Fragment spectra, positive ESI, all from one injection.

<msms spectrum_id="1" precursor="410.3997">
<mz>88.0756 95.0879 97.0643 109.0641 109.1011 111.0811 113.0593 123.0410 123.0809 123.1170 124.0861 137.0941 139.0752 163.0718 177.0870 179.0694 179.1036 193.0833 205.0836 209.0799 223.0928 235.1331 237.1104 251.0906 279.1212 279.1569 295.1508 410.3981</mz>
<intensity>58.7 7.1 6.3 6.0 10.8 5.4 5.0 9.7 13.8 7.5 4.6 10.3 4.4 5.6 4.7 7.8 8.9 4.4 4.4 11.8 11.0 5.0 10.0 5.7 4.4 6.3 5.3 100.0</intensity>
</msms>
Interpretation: Low-mass fragments fit 139.0752 C8H11O2+, 123.1170 C9H15+, 113.0593 C6H9O2+, 109.1011 C8H13+, 97.0643 C6H9O+, 88.0756 C4H10NO+. Tentative formulas, best first: C26H52NO2+ (26% of fragment height). Retention 642 s.

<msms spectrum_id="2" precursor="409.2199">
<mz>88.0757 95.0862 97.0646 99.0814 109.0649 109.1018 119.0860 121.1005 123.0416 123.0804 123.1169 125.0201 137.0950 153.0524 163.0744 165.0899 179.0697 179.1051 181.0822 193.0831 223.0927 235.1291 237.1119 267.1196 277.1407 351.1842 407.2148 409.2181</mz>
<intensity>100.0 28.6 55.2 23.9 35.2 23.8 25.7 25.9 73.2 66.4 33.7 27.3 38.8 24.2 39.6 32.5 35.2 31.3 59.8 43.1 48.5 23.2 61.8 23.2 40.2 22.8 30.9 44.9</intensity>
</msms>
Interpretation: Ion formula probably C20H34NaO7+. The call may need more than this one scan. Confidence 0.62. Retention 645 s.
Peaks: 95.0862 C7H11+ | 97.0646 C6H9O+ | 109.0649 C7H9O+ | 109.1018 C8H13+ | 119.0860 C9H11+ | 121.1005 C9H13+ | 123.1169 C9H15+ | 125.0201 C4H6NaO3+ | 137.0950 C9H13O+ | 153.0524 C6H10NaO3+ | 163.0744 C10H11O2+ | 165.0899 C10H13O2+ | 179.0697 C10H11O3+ | 267.1196 C12H20NaO5+ (C8H14O2 lost) | 277.1407 C14H22NaO4+ (C6H12O3 lost)

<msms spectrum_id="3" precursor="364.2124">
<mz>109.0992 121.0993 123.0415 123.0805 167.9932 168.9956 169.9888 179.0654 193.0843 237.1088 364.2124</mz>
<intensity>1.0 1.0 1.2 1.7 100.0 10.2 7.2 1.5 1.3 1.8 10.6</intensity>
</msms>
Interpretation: Ion C21H34NS2+, likely [M+H]+ of C21H33NS2; structure open. Confidence 0.75. Retention 648 s.
Possible structures for C21H33NS2 [M+H]+ (probability): CCCCCCCCCCCCCCSc1nc2ccccc2s1 (in silico), p=20% | something else, p=80%
Peaks: 167.9932 C7H6NS2+ (C14H28 lost) | 364.2124 precursor

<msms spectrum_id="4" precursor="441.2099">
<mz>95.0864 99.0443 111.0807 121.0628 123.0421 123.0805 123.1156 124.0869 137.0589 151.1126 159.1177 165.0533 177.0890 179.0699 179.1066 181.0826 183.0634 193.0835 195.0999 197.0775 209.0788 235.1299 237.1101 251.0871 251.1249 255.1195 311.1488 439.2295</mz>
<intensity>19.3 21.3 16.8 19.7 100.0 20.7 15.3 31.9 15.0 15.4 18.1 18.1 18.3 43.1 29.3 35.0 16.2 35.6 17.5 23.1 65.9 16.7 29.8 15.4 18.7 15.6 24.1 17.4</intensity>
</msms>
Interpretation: Ion C20H34NaO9+, likely [M+Na]+ of C20H34O9; structure open. A better scan would help confirm this. Confidence 0.81. Retention 648 s.
Peaks: 95.0864 C7H11+ | 99.0443 C5H7O2+ | 111.0807 C7H11O+ | 121.0628 C6H10NaO+ | 151.1126 C10H15O+ | 177.0890 C9H14NaO2+ | 179.0699 C10H11O3+ | 179.1066 C11H15O2+ | 183.0634 C7H12NaO4+ | 195.0999 C9H16NaO3+ | 197.0775 C8H14NaO4+ | 235.1299 C12H20NaO3+ | 251.1249 C12H20NaO4+ (C8H14O5 lost) | 255.1195 C11H20NaO5+ (C9H14O4 lost) | 311.1488 C16H23O6+ (C4H11NaO3 lost)

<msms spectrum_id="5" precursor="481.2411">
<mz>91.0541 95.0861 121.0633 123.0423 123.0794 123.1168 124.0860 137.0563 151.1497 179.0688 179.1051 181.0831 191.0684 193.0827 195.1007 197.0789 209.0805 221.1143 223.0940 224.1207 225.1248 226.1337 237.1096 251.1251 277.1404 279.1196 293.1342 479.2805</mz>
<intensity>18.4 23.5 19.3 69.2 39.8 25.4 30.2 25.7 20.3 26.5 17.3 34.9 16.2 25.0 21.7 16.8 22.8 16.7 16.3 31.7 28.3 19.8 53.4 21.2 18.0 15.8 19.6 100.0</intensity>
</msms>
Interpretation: Low-mass fragments fit 123.1168 C9H15+, 91.0541 C7H7+. Often a marker: 91.0541 (benzyl or tropylium); isomers are possible. Retention 649 s.

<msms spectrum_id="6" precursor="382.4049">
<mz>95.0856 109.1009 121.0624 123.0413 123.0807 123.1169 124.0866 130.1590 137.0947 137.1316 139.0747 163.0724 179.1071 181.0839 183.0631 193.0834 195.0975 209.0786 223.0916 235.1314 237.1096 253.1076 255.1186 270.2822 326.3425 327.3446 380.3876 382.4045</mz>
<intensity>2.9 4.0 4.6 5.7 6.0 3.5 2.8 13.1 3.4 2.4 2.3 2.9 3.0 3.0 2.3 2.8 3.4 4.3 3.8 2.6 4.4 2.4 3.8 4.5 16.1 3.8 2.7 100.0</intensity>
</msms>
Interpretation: Ion formula probably C25H52NO+. Retention 650 s.

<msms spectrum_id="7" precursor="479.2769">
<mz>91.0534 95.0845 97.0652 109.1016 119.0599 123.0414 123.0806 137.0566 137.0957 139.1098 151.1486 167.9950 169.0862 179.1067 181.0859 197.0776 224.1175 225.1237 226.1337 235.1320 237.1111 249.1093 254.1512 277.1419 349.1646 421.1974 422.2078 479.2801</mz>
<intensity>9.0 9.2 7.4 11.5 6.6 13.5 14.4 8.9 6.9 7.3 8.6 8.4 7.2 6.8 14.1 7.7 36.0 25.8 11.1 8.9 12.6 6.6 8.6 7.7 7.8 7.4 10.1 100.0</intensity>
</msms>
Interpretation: Low-mass fragments fit 169.0862 C9H13O3+, 137.0957 C9H13O+, 119.0599 C7H7N2+, 97.0652 C6H9O+. Retention 652 s.

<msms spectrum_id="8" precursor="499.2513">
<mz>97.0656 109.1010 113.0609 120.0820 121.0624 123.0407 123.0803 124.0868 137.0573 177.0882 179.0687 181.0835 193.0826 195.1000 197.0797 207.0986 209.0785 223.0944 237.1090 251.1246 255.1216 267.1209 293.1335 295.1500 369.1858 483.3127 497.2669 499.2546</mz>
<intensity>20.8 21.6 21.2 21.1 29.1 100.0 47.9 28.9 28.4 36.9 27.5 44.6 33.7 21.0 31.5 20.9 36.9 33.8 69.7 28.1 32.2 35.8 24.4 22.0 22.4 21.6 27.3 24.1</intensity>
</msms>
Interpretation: Low-mass fragments fit 124.0868 C6H10N3+, 109.1010 C8H13+. Tentative formulas, best first: C21H35N6O8+ (91% of fragment height). Retention 655 s.

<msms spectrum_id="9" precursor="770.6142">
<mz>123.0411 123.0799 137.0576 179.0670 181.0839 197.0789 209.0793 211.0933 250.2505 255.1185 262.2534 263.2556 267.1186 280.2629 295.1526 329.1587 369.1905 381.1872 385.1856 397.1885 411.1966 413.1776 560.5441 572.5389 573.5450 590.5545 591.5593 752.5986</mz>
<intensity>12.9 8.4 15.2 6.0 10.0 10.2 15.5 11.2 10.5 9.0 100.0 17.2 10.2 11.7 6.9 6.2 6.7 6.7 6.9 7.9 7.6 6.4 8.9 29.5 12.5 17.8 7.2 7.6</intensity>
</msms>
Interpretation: Ion C44H84NO9+, likely [M+H]+ of C44H83NO9; structure open. Likely class: Sphingolipids. Confidence 0.95. Retention 656 s.
Peaks: 262.2534 C18H32N+ | 280.2629 C18H34NO+ | 329.1587 C16H25O7+ | 369.1905 C19H29O7+ | 385.1856 C19H29O8+ | 572.5389 C38H70NO2+ (C6H14O7 lost)

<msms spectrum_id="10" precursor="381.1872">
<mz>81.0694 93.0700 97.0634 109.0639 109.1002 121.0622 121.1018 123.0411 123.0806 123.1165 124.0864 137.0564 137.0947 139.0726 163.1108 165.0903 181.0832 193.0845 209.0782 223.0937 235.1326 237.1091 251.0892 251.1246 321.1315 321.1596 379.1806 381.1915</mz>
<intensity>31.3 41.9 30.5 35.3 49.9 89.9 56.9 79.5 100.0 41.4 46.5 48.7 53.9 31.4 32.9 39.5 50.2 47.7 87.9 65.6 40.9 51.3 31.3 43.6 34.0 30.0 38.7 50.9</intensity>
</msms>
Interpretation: Low-mass fragments fit 123.1165 C9H15+, 93.0700 C7H9+, 81.0694 C6H9+. Retention 658 s.

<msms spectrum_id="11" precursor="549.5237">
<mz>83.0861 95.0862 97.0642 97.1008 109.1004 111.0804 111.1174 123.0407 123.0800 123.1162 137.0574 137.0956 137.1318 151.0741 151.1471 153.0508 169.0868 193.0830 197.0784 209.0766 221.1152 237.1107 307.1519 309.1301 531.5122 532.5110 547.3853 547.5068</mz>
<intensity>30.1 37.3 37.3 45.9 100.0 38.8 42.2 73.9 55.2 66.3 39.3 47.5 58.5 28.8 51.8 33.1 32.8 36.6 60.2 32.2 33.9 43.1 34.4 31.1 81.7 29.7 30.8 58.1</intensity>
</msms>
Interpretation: Precursor loses H2O to 531.5122. Low-mass fragments fit 137.1318 C10H17+, 137.0956 C9H13O+, 123.1162 C9H15+, 111.0804 C7H11O+, 97.1008 C7H13+. Retention 659 s.

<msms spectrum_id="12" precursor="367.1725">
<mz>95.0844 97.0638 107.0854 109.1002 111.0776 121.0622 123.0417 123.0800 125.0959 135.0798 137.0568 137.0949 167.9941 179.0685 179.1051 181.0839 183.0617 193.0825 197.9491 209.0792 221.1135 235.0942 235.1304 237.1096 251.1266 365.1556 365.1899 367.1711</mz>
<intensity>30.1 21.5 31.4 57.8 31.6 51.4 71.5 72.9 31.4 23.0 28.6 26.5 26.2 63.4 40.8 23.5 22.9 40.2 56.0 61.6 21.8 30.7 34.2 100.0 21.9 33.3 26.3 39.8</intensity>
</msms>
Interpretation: Ion formula probably C17H28NaO7+. The call may need more than this one scan. Confidence 0.66. Retention 660 s.
Peaks: 97.0638 C6H9O+ | 107.0854 C8H11+ | 109.1002 C8H13+ | 111.0776 C5H12NaO+ | 121.0622 C6H10NaO+ | 125.0959 C8H13O+ | 135.0798 C9H11O+ | 179.0685 C8H12NaO3+ (C9H16O4 lost) | 183.0617 C7H12NaO4+ (C10H16O3 lost) | 235.0942 C11H16NaO4+ (C6H12O3 lost) | 235.1304 C12H20NaO3+ (C5H8O4 lost) | 251.1266 C14H19O4+ (C3H9NaO3 lost) | 367.1711 precursor

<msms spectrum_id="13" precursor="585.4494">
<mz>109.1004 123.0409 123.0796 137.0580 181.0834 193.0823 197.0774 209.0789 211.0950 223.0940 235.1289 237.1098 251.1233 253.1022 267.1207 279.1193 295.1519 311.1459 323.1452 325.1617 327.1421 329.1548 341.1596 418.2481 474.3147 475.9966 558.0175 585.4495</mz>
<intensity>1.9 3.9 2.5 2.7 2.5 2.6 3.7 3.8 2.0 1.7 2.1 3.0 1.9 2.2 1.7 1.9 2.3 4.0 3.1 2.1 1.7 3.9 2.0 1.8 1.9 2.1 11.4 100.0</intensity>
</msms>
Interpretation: Ion formula probably C35H62NaO5+. This ion alone may not settle the call. Retention 668 s.

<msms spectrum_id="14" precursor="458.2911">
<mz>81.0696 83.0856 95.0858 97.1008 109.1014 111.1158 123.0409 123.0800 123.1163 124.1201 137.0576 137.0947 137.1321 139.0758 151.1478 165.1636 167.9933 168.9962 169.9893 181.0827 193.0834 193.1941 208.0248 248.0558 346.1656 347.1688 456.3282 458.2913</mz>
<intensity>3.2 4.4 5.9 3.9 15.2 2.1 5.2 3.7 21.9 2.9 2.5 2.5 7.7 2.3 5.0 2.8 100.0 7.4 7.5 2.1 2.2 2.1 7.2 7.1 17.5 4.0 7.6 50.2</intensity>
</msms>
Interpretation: Ion formula probably C27H40NO5+. The call may need more than this one scan. Confidence 0.63. Retention 679 s.
Peaks: 83.0856 C6H11+ | 95.0858 C7H11+ | 109.1014 C8H13+ | 123.1163 C9H15+ | 137.1321 C10H17+ | 151.1478 C11H19+ | 208.0248 C9H6NO5+ | 248.0558 C12H10NO5+ | 346.1656 C19H24NO5+ (C8H16 lost) | 458.2913 precursor

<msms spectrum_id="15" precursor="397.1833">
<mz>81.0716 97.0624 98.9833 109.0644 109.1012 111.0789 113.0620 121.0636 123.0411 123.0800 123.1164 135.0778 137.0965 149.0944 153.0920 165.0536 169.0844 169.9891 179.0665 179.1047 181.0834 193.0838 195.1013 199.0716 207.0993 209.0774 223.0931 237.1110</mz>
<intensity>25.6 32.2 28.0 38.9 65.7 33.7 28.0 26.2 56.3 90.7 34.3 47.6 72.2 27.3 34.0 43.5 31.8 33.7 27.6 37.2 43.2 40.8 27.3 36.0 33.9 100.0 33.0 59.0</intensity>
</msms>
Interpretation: Ion formula probably C18H30NaO8+. Confidence 0.56. Retention 680 s.
Peaks: 97.0624 C4H10NaO+ | 109.0644 C7H9O+ | 109.1012 C8H13+ | 111.0789 C5H12NaO+ | 123.1164 C9H15+ | 135.0778 C7H12NaO+ | 137.0965 C9H13O+ | 149.0944 C8H14NaO+ | 165.0536 C9H9O3+ | 179.1047 C9H16NaO2+ | 195.1013 C11H15O3+ | 207.0993 C10H16NaO3+ (C8H14O5 lost) | 223.0931 C10H16NaO4+ (C8H14O4 lost)

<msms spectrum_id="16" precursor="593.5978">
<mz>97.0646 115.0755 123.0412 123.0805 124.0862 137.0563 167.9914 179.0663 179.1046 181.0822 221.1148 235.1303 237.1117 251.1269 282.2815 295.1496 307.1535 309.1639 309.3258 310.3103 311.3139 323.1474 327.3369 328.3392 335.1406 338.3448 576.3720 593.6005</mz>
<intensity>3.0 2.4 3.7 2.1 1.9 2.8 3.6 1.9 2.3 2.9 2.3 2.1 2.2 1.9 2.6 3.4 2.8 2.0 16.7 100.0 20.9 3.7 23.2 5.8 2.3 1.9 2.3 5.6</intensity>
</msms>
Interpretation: Tentatively CCCCCCCCCCCCCCCCCC(=O)NCCNC(=O)CCCCCCCCCCCCCCCCC or a related isomer (C38H76N2O2, [M+H]+). A better scan would help confirm this. Confidence 0.63. Retention 681 s.
Possible structures for C38H76N2O2 [M+H]+ (probability): CCCCCCCCCCCCCCCCCC(=O)NCCNC(=O)CCCCCCCCCCCCCCCCC, p=63% | N-(2-aminoethyl)-N-octadecanoyloctadecanamide, CCCCCCCCCCCCCCCCCC(=O)N(CCN)C(=O)CCCCCCCCCCCCCCCCC, p=3% | CC(C)CCCCCCCCCCCCCCC(=O)NCCNC(=O)CCCCCCCCCCCCCCC(C)C, p=3% | something else, p=31%
Peaks: 309.3258 C20H41N2+ | 310.3103 C20H40NO+ | 327.3369 C20H43N2O+ | 593.6005 precursor

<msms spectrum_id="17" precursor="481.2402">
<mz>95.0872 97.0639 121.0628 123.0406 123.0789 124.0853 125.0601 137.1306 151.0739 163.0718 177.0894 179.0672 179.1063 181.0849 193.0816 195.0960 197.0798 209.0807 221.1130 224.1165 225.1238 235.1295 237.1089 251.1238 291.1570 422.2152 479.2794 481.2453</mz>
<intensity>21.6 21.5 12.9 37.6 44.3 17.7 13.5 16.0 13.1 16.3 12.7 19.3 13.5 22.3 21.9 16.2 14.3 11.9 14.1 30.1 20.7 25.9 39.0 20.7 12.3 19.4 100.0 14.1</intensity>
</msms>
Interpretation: Low-mass fragments fit 125.0601 C7H9O2+. Retention 682 s.

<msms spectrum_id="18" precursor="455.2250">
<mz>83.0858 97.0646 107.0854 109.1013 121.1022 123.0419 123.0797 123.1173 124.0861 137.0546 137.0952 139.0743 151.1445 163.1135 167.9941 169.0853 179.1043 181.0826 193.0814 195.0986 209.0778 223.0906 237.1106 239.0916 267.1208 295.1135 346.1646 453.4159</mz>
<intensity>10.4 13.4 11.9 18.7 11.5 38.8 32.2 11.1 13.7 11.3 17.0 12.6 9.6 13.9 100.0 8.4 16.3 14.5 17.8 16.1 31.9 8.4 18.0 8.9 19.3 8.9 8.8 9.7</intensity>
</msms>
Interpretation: Ion C21H36NaO9+, likely [M+Na]+ of C21H36O9; structure open. Confidence 0.72. Retention 683 s.
Peaks: 83.0858 C6H11+ | 97.0646 C6H9O+ | 107.0854 C8H11+ | 109.1013 C8H13+ | 123.1173 C9H15+ | 137.0952 C9H13O+ | 139.0743 C8H11O2+ | 169.0853 C9H13O3+ | 179.1043 C9H16NaO2+ | 195.0986 C9H16NaO3+ | 239.0916 C12H15O5+ | 267.1208 C12H20NaO5+ (C9H16O4 lost)

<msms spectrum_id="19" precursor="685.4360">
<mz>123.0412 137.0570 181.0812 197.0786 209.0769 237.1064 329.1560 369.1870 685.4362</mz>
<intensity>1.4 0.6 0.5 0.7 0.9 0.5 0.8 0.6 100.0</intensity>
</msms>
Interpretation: The ion is C42H63NaO4P+. This ion alone may not settle the call. Retention 690 s.

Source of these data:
Source given for the study: food metagenome
Acquired on: maXis
Extract: ethanol
Material: food and beverage
Method: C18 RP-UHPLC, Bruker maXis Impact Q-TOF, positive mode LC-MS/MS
Title: Global Foodomics dataset 3500
